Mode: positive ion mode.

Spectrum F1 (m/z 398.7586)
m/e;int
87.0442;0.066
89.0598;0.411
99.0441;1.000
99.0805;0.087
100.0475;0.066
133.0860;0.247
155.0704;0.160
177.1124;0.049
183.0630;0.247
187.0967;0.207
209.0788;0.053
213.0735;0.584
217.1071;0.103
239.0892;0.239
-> Low-mass fragments fit 155.0704 C8H11O3+, 133.0860 C6H13O3+, 99.0805 C6H11O+, 99.0441 C5H7O2+, 89.0598 C4H9O2+, 87.0442 C4H7O2+. Retention time: 7.1 min.

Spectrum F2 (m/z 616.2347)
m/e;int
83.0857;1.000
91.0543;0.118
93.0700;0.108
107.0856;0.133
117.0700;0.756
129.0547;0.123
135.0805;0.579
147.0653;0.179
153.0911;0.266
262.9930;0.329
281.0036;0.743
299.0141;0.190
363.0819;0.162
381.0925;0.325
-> Low-mass fragments fit 153.0911 C9H13O2+, 147.0653 C6H11O4+, 135.0805 C9H11O+, 129.0547 C6H9O3+, 117.0700 C9H9+, 107.0856 C8H11+, 93.0700 C7H9+, 91.0543 C7H7+, 83.0857 C6H11+. Retention time: 10.7 min.

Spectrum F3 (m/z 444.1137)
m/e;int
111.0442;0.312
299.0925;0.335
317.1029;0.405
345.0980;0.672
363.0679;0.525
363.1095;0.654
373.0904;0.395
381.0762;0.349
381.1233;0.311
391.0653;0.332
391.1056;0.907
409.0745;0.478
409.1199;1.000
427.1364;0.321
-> Low-mass fragments fit 111.0442 C6H7O2+. Retention time: 1.4 min.

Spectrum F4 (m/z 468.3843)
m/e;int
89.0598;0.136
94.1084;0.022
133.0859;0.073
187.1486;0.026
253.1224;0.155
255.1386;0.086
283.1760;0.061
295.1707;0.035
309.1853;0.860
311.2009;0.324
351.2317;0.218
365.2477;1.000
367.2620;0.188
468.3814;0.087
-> Composition C31H50NO2+; not identified further. A better scan would help confirm this. Some main peaks are unassigned, so the spectrum may be mixed. Retention time: 12.3 min.

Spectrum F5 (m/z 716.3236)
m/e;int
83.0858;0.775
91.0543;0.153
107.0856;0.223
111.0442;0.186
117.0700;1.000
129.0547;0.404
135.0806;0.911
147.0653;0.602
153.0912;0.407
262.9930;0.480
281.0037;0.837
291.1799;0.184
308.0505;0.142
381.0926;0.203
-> Low-mass fragments fit 153.0912 C9H13O2+, 147.0653 C6H11O4+, 135.0806 C9H11O+, 129.0547 C6H9O3+, 117.0700 C9H9+, 111.0442 C6H7O2+, 107.0856 C8H11+, 91.0543 C7H7+, 83.0858 C6H11+. Tentative formulas, best first: C28H56NNaO16P+, score 0.13. Retention time: 10.9 min.

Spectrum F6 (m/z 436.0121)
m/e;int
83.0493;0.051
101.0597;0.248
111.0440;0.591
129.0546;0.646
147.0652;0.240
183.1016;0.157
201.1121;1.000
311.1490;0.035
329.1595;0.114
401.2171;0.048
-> Low-mass fragments fit 147.0652 C6H11O4+, 129.0546 C6H9O3+, 111.0440 C6H7O2+, 101.0597 C5H9O2+, 83.0493 C5H7O+. Retention time: 7.5 min.

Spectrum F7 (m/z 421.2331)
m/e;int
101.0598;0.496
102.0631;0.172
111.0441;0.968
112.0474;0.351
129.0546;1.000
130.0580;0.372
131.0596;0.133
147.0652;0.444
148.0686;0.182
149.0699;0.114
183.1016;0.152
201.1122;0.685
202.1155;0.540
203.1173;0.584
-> Tentative formulas, best first: C18H39NaO7P+, score 0.52. Top candidate: [M+Na]+ of C18H39O7P. Assuming C18H39NaO7P+: assigned ions: 201.1122 C10H17O4+, 183.1016 C10H15O3+, 147.0652 C6H11O4+, 129.0546 C6H9O3+, 111.0441 C6H7O2+, 101.0598 C5H9O2+. Retention time: 7.5 min.

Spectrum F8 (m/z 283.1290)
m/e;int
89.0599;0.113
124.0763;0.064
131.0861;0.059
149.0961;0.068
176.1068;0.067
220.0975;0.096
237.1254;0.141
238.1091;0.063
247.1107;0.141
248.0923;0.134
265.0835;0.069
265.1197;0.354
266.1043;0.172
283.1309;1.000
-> Precursor loses H2O to 265.1197, H2O + NH3 to 248.0923. Low-mass fragments fit 149.0961 C10H13O+, 124.0763 C7H10NO+, 89.0599 C4H9O2+. Retention time: 1.7 min.

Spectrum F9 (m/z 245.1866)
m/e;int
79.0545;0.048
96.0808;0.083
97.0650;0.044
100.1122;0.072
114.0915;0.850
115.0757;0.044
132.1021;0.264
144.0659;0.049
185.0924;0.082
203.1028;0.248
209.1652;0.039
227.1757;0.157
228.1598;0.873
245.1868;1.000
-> [M+H]+ of C12H24N2O3, probably N-(6-aminohexanoyl)-6-aminohexanoic acid, NCCCCCC(=O)NCCCCCC(=O)O. Retention time: 0.7 min.
Possible structures for C12H24N2O3 [M+H]+ (probability): N-(6-aminohexanoyl)-6-aminohexanoic acid, NCCCCCC(=O)NCCCCCC(=O)O, p=0.71; none of these, p=0.29
Assigned peaks: 245.1868: precursor; 228.1598: C12H22NO3+ loss of NH3; 227.1757: C12H23N2O2+ loss of H2O; 209.1652: C12H21N2O+ loss of 2 H2O; 144.0659: C6H10NO3+; 132.1021: C6H14NO2+ (piece *NCCCCCC(=O)O); 115.0757: C6H11O2+ (piece *CCCCCC(=O)O); 114.0915: C6H12NO+ (piece *C(=O)CCCCCN); 100.1122: C6H14N+; 97.0650: C6H9O+; 96.0808: C6H10N+; 79.0545: C6H7+

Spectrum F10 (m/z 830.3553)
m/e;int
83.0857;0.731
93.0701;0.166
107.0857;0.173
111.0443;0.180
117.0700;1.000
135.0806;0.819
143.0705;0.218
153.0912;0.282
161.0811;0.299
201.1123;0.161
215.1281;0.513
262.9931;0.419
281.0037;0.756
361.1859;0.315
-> Low-mass fragments fit 161.0811 C7H13O4+, 153.0912 C9H13O2+, 143.0705 C7H11O3+, 135.0806 C9H11O+, 117.0700 C9H9+, 111.0443 C6H7O2+, 107.0857 C8H11+, 93.0701 C7H9+, 83.0857 C6H11+. Retention time: 11.3 min.

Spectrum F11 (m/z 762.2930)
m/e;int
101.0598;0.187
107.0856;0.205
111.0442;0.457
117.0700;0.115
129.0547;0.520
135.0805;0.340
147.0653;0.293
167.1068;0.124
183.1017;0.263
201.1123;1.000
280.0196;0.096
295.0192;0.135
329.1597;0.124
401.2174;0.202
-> Low-mass fragments fit 167.1068 C10H15O2+, 147.0653 C6H11O4+, 135.0805 C9H11O+, 129.0547 C6H9O3+, 117.0700 C9H9+, 111.0442 C6H7O2+, 107.0856 C8H11+, 101.0598 C5H9O2+. Retention time: 10.6 min.

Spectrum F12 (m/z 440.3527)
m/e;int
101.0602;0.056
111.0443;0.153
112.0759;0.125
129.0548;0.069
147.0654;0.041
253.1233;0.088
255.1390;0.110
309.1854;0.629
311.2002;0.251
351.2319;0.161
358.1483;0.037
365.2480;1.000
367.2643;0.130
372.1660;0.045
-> Low-mass fragments fit 129.0548 C6H9O3+, 112.0759 C6H10NO+, 111.0443 C6H7O2+, 101.0602 C5H9O2+. Tentative formulas, best first: C29H46NO2+, score 0.26. Retention time: 12.4 min.

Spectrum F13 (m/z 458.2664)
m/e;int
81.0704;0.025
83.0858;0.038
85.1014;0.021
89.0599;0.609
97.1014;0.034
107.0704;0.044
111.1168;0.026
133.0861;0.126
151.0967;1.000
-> Low-mass fragments fit 151.0967 C6H15O4+, 133.0861 C6H13O3+, 89.0599 C4H9O2+. Tentative formulas, best first: C23H41NO6P+, score 0.65; C25H36N3O5+, score 0.08. Top candidate: [M+H]+ of C23H40NO6P. Retention time: 11.3 min.

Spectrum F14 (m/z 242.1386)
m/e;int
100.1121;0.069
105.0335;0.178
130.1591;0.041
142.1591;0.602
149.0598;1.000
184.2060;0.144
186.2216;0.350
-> Tentative composition C12H20NO4+. Retention time: 7.6 min.
Assigned peaks: 149.0598: C9H9O2+ loss of C3H11NO2; 105.0335: C7H5O+

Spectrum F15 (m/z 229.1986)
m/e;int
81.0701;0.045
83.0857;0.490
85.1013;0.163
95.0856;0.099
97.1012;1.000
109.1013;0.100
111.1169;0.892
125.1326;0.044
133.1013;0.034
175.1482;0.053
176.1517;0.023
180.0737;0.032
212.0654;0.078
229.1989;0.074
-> Tentative composition C14H29S+. Retention time: 8.2 min.
Assigned peaks: 229.1989: precursor; 125.1326: C9H17+; 111.1169: C8H15+; 109.1013: C8H13+; 97.1012: C7H13+; 95.0856: C7H11+; 85.1013: C6H13+; 83.0857: C6H11+; 81.0701: C6H9+

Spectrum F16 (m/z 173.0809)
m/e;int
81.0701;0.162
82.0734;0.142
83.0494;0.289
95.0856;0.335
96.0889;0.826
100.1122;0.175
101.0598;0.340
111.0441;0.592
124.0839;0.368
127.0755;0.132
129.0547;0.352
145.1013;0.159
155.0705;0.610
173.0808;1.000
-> Composition C8H13O4+; not identified further. May be an in-source fragment. Retention time: 4.9 min.
Assigned peaks: 173.0808: precursor; 155.0705: C8H11O3+ loss of H2O; 129.0547: C6H9O3+ loss of C2H4O; 127.0755: C7H11O2+ loss of CH2O2; 111.0441: C6H7O2+ loss of C2H6O2; 101.0598: C5H9O2+ loss of C3H4O2; 95.0856: C7H11+ loss of CH2O4; 83.0494: C5H7O+ loss of C3H6O3; 81.0701: C6H9+ loss of C2H4O4

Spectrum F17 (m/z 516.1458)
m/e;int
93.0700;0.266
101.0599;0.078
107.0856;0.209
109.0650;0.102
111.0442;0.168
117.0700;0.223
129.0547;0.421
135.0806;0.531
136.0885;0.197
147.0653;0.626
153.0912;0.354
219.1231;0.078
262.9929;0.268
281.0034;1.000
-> Low-mass fragments fit 153.0912 C9H13O2+, 147.0653 C6H11O4+, 135.0806 C9H11O+, 129.0547 C6H9O3+, 117.0700 C9H9+, 111.0442 C6H7O2+, 109.0650 C7H9O+, 107.0856 C8H11+, 101.0599 C5H9O2+, 93.0700 C7H9+. Tentative formulas, best first: C27H27NNaO6S+, score 0.18. Retention time: 8.4 min.

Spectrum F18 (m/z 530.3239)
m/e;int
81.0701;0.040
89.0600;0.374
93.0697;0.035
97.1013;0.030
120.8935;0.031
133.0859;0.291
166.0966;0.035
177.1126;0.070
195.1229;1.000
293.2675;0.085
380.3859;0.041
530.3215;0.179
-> Low-mass fragments fit 133.0859 C6H13O3+, 89.0600 C4H9O2+. Retention time: 11.3 min.

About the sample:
Source given for the study: environmental samples
Mass spectrometer: Q Exactive
Study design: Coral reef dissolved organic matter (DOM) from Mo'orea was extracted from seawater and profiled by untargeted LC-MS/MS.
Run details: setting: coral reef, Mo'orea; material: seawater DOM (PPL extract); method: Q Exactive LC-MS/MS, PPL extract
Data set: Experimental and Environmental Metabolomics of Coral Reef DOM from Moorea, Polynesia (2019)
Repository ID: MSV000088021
